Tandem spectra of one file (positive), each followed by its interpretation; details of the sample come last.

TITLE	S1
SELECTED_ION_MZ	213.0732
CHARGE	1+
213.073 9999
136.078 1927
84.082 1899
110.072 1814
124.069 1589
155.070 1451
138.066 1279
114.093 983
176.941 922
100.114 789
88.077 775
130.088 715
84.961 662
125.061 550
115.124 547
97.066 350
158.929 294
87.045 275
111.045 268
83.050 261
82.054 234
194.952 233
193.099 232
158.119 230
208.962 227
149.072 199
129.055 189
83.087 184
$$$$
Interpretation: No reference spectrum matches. Formula: undetermined. Fragments with one fitting formula: 87.045 C4H7O2+, 83.087 C6H11+. Retention time: 1.2 min.

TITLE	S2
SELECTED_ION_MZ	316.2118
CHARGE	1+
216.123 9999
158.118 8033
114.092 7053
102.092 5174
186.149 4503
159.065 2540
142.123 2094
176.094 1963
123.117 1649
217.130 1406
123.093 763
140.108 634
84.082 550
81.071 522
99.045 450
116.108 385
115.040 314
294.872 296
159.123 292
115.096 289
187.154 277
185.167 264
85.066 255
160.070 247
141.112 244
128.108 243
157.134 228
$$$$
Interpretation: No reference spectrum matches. Formula candidates: C16H30NO5+, score 0.66. The first would be C16H29NO5 as [M+H]+. Under C16H30NO5+: main product ions: 216.123 C10H18NO4+, 186.149 C10H20NO2+, 176.094 C7H14NO4+, 159.065 C7H11O4+, 158.118 C8H16NO2+, 142.123 C8H16NO+, 140.108 C8H14NO+, 123.117 C9H15+, 114.092 C6H12NO+, 102.092 C5H12NO+, 99.045 C5H7O2+, 84.082 C5H10N+, 81.071 C6H9+. Retention time: 1.2 min.

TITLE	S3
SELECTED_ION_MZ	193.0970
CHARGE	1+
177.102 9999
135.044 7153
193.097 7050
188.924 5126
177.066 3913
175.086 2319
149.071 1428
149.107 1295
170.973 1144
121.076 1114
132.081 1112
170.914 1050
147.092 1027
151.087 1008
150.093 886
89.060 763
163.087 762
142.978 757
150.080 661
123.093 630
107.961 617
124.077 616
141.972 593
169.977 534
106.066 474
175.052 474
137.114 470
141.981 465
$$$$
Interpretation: The ion is C10H13N2O2+. Confidence 0.97. Retention time: 1.3 min.
Peak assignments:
  106.066: C7H8N+ (loss of C3H5NO2)
  121.076: C7H9N2+ (loss of C3H4O2)
  123.093: C7H11N2+ (loss of C3H2O2)
  124.077: C7H10NO+ (loss of C3H3NO)
  132.081: C9H10N+ (loss of CH3NO2)
  135.044: C8H7O2+ (loss of C2H6N2)
  147.092: C9H11N2+ (loss of CH2O2)
  149.071: C8H9N2O+ (loss of C2H4O)
  149.107: C9H13N2+ (loss of CO2)
  150.093: C9H12NO+ (loss of HNCO)
  151.087: C8H11N2O+ (loss of C2H2O)
  163.087: C9H11N2O+ (loss of CH2O)
  175.086: C10H11N2O+ (loss of H2O)
  177.066: C9H9N2O2+ (loss of CH4)
  193.097: precursor

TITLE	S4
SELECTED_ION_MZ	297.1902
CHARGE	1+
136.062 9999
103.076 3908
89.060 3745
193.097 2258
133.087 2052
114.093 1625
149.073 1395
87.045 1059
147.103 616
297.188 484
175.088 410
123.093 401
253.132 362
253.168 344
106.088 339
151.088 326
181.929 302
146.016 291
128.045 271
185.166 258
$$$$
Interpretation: The ion is C13H29O7+. This scan alone may not settle the call. Some main peaks are unassigned, so the spectrum may be mixed. Retention time: 1.1 min.

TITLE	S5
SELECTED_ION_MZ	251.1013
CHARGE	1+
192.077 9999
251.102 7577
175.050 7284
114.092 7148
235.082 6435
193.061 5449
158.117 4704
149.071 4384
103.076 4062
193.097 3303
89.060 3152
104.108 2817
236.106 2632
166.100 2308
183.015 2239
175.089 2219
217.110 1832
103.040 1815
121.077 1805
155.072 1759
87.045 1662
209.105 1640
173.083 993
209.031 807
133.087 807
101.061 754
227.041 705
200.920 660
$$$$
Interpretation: Best ion formula, uncertain: C10H16N2NaO4+. This ion alone may not settle the call. Confidence 0.52. Retention time: 1.1 min.
Peak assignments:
  87.045: C4H7O2+ (loss of C6H9N2NaO2)
  89.060: C4H9O2+ (loss of C6H7N2NaO2)
  101.061: C5H9O2+ (loss of C5H7N2NaO2)
  103.040: C4H7O3+ (loss of C6H9N2NaO)
  103.076: C5H11O2+ (loss of C5H5N2NaO2)
  104.108: C5H14NO+ (loss of C5H2NNaO3)
  114.092: C6H12NO+ (loss of C4H4NNaO3)
  121.077: C7H9N2+ (loss of C3H7NaO4)
  133.087: C6H13O3+ (loss of C4H3N2NaO)
  149.071: C8H9N2O+ (loss of C2H7NaO3)
  158.117: C8H16NO2+ (loss of C2NNaO2)
  175.089: C10H11N2O+ (loss of H5NaO3)
  251.102: precursor

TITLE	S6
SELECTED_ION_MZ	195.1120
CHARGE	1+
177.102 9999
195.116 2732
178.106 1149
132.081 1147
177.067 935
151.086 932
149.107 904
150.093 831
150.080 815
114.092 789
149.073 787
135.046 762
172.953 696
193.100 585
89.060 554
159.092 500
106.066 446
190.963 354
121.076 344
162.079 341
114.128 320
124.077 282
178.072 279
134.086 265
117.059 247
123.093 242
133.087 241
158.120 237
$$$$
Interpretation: Best ion formula, uncertain: C10H15N2O2+. This ion alone may not settle the call. Confidence 0.81. Retention time: 1.2 min.
Peak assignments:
  106.066: C7H8N+ (loss of C3H7NO2)
  114.092: C6H12NO+ (loss of C4H3NO)
  132.081: C9H10N+ (loss of CH5NO2)
  135.046: C8H7O2+ (loss of C2H8N2)
  149.073: C8H9N2O+ (loss of C2H6O)
  149.107: C9H13N2+ (loss of CH2O2)
  150.093: C9H12NO+ (loss of CH3NO)
  151.086: C8H11N2O+ (loss of C2H4O)
  159.092: C10H11N2+ (loss of 2 H2O)
  177.102: C10H13N2O+ (loss of H2O)
  195.116: precursor

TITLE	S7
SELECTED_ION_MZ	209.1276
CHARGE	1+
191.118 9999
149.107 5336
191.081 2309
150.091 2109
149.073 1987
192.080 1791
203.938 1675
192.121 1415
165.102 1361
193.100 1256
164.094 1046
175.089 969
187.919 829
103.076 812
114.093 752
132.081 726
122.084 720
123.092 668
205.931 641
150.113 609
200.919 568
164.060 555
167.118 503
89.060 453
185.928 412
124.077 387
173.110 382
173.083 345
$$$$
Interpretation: Best ion formula, uncertain: C11H17N2O2+. Confidence 0.59. Retention time: 1.1 min.
Peak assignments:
  103.076: C5H11O2+ (loss of C6H6N2)
  114.093: C6H12NO+ (loss of C5H5NO)
  123.092: C7H11N2+ (loss of C4H6O2)
  132.081: C9H10N+ (loss of C2H7NO2)
  149.073: C8H9N2O+ (loss of C3H8O)
  149.107: C9H13N2+ (loss of C2H4O2)
  150.091: C9H12NO+ (loss of C2H5NO)
  165.102: C9H13N2O+ (loss of C2H4O)
  167.118: C9H15N2O+ (loss of C2H2O)
  175.089: C10H11N2O+ (loss of CH6O)
  191.118: C11H15N2O+ (loss of H2O)

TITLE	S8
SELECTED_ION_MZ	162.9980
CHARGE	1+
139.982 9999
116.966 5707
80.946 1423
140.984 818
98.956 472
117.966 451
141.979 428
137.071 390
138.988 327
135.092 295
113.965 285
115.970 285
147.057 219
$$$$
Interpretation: Reads as inorganic or metal-containing ion. Confidence 0.80. Retention time: 1.2 min.

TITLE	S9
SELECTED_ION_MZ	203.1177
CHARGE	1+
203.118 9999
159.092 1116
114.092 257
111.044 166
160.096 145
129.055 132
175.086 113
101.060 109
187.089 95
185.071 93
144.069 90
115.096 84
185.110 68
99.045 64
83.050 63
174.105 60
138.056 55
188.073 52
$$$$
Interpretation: Best ion formula, uncertain: C12H15N2O+. Confidence 0.75. Retention time: 1.1 min.
Peak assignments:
  83.050: C5H7O+ (loss of C7H8N2)
  114.092: C6H12NO+ (loss of C6H3N)
  159.092: C10H11N2+ (loss of C2H4O)
  175.086: C10H11N2O+ (loss of C2H4)
  185.110: C12H13N2+ (loss of H2O)
  187.089: C11H11N2O+ (loss of CH4)
  203.118: precursor

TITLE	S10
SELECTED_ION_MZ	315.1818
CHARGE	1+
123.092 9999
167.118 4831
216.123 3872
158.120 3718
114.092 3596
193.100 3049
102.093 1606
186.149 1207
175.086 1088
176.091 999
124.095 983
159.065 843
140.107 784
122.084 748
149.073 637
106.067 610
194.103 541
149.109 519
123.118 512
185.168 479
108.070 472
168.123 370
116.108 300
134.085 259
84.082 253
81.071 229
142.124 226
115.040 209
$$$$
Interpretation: Best ion formula, uncertain: C16H27O6+. The call may need more than this one scan. Some main peaks are unassigned, so the spectrum may be mixed. Retention time: 1.0 min.

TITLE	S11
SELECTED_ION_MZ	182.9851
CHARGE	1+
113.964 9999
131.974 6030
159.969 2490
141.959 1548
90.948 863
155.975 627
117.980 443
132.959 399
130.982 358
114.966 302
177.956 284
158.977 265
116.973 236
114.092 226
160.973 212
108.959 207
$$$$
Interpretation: Reads as inorganic or metal-containing ion. Confidence 0.80. Retention time: 1.0 min.

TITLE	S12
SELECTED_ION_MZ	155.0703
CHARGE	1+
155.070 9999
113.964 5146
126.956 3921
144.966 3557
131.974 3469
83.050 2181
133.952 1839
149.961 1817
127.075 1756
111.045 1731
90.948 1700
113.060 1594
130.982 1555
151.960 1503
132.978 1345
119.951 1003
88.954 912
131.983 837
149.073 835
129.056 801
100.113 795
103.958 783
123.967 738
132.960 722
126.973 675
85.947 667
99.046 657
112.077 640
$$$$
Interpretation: Best ion formula, uncertain: C8H11O3+. This scan alone may not settle the call. Some main peaks are unassigned, so the spectrum may be mixed. Retention time: 1.3 min.

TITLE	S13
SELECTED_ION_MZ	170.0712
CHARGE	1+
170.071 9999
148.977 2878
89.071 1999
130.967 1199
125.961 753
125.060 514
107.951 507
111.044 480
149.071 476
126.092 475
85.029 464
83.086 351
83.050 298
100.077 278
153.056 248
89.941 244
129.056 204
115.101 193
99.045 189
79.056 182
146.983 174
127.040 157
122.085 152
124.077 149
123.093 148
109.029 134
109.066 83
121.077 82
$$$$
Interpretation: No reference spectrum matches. Formula: undetermined. Fragments with one fitting formula: 89.071 C3H9N2O+, 79.056 C6H7+. Retention time: 1.3 min.

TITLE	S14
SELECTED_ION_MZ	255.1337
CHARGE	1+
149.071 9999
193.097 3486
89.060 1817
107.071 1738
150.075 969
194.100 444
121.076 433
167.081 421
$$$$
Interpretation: [M+H]+ of C12H18N2O4; a weak lead is Cc1ccc(NC(=O)OCCOCCO)cc1N or something close to it. Confidence 0.51. Retention time: 1.3 min.
Peak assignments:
  89.060: C4H9O2+ (loss of C8H10N2O2)
  107.071: C4H11O3+ (loss of C8H8N2O)
  121.076: C7H9N2+ (loss of C5H10O4)
  149.071: C8H9N2O+ (loss of C4H10O3)
  167.081: C8H11N2O2+ (loss of C4H8O2)
  193.097: C10H13N2O2+ (loss of C2H6O2)
Possible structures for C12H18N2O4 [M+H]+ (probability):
  Cc1ccc(NC(=O)OCCOCCO)cc1N: 39%
  Cc1ccc(N)cc1NC(=O)OCCOCCO: 21%
  Cc1c(N)cccc1NC(=O)OCCOCCO: 15%
  not listed: 25%

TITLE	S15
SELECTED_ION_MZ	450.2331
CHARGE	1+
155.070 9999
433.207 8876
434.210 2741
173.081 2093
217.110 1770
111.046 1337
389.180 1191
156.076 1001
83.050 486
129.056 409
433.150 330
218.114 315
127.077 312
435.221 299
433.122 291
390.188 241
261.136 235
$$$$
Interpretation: [M+NH4]+ of C20H32O10, probably 1,4,7,14,17,20-hexaoxacyclohexacosane-8,13,21,26-tetrone, O=C1CCCCC(=O)OCCOCCOC(=O)CCCCC(=O)OCCOCCO1. Confidence 0.74. Retention time: 1.0 min.
Peak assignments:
  83.050: C5H7O+
  111.046: C6H7O2+
  129.056: C6H9O3+
  389.180: C18H29O9+ (loss of C2H7NO)
  433.207: C20H33O10+ (loss of NH3)
Possible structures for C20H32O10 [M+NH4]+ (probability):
  1,4,7,14,17,20-hexaoxacyclohexacosane-8,13,21,26-tetrone, O=C1CCCCC(=O)OCCOCCOC(=O)CCCCC(=O)OCCOCCO1: 74%
  not listed: 26%

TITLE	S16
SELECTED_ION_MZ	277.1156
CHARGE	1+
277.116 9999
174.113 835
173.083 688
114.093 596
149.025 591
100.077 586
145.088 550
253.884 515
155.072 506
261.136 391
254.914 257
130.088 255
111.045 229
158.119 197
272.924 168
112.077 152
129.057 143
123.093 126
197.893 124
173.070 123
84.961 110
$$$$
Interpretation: Ion C12H18N2NaO4+, likely [M+Na]+ of C12H18N2O4; structure open. This ion alone may not settle the call. Confidence 0.88. Retention time: 1.3 min.
Peak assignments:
  100.077: C5H10NO+ (loss of C7H8NNaO3)
  111.045: C6H7O2+ (loss of C6H11N2NaO2)
  112.077: C6H10NO+ (loss of C6H8NNaO3)
  114.093: C6H12NO+ (loss of C6H6NNaO3)
  123.093: C7H11N2+ (loss of C5H7NaO4)
  129.057: C6H9O3+ (loss of C6H9N2NaO)
  130.088: C6H12NO2+ (loss of C6H6NNaO2)
  145.088: C7H13O3+ (loss of C5H5N2NaO)
  149.025: C8H5O3+ (loss of C4H13N2NaO)
  158.119: C8H16NO2+ (loss of C4H2NNaO2)
  174.113: C8H16NO3+ (loss of C4H2NNaO)
  277.116: precursor

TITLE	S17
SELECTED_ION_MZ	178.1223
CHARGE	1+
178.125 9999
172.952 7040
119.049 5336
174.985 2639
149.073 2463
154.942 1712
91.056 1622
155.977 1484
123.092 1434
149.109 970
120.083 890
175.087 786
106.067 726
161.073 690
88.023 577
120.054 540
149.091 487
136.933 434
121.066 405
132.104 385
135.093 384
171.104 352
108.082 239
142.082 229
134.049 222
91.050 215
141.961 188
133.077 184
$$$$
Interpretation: The ion is C11H16NO+. Retention time: 1.2 min.

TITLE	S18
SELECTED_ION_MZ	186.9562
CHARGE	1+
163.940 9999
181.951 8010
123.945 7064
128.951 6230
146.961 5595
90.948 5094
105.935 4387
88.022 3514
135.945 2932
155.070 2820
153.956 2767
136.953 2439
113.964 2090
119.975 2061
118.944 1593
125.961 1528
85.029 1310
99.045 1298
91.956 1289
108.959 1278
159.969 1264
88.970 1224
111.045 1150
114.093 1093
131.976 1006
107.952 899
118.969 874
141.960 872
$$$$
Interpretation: Reads as inorganic or metal-containing ion. Confidence 0.80. Retention time: 1.1 min.

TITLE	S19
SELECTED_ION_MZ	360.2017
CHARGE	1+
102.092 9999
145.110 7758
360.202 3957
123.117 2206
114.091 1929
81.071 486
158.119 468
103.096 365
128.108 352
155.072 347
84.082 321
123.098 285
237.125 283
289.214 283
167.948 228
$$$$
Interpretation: Ion C17H30NO7+, likely [M+H]+ of C17H29NO7; structure open. This scan alone may not settle the call. Confidence 0.85. Retention time: 1.3 min.
Peak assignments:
  81.071: C6H9+
  102.092: C5H12NO+
  114.091: C6H12NO+
  123.117: C9H15+
  158.119: C8H16NO2+
  360.202: precursor
Possible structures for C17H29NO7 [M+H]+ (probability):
  CC1(C)CC(OC(=O)CC(CC(=O)O)C(=O)O)CC(C)(C)N1CCO (in silico): 11%
  not listed: 89%

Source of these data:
Organism: Homo sapiens
Instrument: Q Exactive
Preparation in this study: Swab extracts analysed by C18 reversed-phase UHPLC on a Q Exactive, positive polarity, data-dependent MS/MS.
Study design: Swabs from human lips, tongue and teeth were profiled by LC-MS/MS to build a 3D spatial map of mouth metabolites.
Method: C18 RP-UHPLC, Q Exactive, positive mode
Material: mouth swab
Title: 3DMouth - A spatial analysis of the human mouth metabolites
